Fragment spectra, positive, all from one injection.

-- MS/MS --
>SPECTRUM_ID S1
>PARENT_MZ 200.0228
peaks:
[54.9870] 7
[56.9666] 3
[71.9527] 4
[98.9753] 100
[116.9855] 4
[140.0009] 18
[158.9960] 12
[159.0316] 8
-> Probably not a sample metabolite as such: calcium adduct ion, CaC6H10NO4+. Confidence 0.80. Retention time: 0.1 min.

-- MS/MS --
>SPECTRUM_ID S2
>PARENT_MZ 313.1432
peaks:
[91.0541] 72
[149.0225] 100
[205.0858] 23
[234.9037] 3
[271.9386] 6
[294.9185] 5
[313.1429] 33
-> [M+H]+ of C19H20O4; probably Benzyl butyl phthalate, CCCCOC(=O)c1ccccc1C(=O)OCc1ccccc1 or a near isomer. Confidence 0.81. Retention time: 0.1 min.
Chance of each structure for C19H20O4 [M+H]+: Benzyl butyl phthalate, CCCCOC(=O)c1ccccc1C(=O)OCc1ccccc1, p=45%; none of these, p=55%
Annotated peaks: m/z 313.1429 C19H21O4+ (precursor); m/z 205.0858 C12H13O3+; m/z 149.0225 C8H5O3+; m/z 91.0541 C7H7+

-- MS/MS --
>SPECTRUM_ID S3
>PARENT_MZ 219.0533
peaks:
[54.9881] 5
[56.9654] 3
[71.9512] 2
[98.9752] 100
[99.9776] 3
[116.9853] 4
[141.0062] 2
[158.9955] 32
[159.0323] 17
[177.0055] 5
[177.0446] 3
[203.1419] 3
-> Reads as metal adduct ion. Confidence 0.60. Retention time: 0.2 min.

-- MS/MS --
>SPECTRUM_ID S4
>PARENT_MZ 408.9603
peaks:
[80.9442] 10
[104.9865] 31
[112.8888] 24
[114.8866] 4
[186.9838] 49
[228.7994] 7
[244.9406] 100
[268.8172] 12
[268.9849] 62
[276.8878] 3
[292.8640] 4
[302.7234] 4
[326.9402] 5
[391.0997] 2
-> Probably not a sample metabolite as such: salt cluster ion, C8H12O8ClNa6+. This scan alone may not settle the call. Confidence 0.90. Retention time: 0.4 min.

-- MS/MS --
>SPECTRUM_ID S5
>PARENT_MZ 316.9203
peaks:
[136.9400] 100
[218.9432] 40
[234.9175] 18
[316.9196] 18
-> Probably not a sample metabolite as such: salt cluster ion, C4H9O8PNaK2+. Confidence 0.97. Retention time: 0.4 min.

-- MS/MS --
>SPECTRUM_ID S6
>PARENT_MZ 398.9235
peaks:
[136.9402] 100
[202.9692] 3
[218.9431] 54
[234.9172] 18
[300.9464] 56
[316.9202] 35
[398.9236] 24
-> Reads as inorganic or metal-containing ion. Confidence 0.80. Retention time: 0.4 min.

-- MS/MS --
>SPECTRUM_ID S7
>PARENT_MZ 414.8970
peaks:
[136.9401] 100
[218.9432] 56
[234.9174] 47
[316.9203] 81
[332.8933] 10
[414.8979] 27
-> Reads as inorganic or metal-containing ion. Confidence 0.80. Retention time: 0.4 min.

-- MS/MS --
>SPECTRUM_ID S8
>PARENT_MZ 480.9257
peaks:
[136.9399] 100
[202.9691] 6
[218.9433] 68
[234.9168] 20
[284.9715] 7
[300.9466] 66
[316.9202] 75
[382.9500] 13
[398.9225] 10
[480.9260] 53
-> Reads as inorganic or metal-containing ion. Confidence 0.80. Retention time: 0.4 min.

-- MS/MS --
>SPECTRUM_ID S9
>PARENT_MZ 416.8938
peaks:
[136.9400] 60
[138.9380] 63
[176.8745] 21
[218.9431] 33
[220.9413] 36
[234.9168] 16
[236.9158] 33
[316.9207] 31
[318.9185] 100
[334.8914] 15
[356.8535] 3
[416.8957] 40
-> Reads as inorganic or metal-containing ion. Confidence 0.80. Retention time: 0.5 min.

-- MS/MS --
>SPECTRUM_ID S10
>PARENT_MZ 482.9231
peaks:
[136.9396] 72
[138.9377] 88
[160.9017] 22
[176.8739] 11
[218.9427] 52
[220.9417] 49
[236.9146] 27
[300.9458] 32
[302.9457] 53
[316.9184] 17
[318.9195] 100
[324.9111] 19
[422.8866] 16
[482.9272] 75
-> Reads as inorganic or metal-containing ion. Confidence 0.80. Retention time: 0.5 min.

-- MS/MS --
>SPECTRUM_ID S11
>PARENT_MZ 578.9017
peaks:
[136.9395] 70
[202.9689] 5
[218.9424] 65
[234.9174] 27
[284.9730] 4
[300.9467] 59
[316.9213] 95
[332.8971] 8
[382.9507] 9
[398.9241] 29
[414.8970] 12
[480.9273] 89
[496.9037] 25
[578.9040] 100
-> Reads as inorganic or metal-containing ion. Confidence 0.80. Retention time: 0.5 min.

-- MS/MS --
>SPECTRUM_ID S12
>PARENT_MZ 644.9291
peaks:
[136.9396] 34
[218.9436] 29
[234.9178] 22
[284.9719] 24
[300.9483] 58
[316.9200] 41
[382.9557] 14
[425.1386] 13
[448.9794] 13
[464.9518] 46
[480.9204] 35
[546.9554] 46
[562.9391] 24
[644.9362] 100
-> Reads as inorganic or metal-containing ion. Confidence 0.80. Retention time: 0.5 min.

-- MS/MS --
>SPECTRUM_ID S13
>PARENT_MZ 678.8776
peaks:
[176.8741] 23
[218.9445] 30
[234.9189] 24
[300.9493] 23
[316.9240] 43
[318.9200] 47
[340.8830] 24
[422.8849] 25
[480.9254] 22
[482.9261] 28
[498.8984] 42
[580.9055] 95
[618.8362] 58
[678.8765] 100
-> Reads as inorganic or metal-containing ion. Confidence 0.80. Retention time: 0.5 min.

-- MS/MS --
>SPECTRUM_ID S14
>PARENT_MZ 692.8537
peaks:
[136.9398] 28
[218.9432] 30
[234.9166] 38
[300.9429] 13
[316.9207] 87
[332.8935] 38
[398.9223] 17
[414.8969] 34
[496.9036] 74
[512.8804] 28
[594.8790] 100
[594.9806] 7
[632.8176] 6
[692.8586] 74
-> Reads as inorganic or metal-containing ion. Confidence 0.80. Retention time: 0.5 min.

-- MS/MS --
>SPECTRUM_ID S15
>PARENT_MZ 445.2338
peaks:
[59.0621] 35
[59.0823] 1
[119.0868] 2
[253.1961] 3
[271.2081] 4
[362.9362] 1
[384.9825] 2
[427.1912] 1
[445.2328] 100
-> Composition C24H33N2O6+; not identified further. This ion alone may not settle the call. Retention time: 0.6 min.

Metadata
Organism or sample type: Homo sapiens
Material: plasma
Clinical group: control
Study: Metabolomics Workbench ST000669 - GNPS - Characterization of Retinal Exudates in Coats Disease - lipid profile
Keywords: Metabolomics Workbench, ST000669, MS analysis
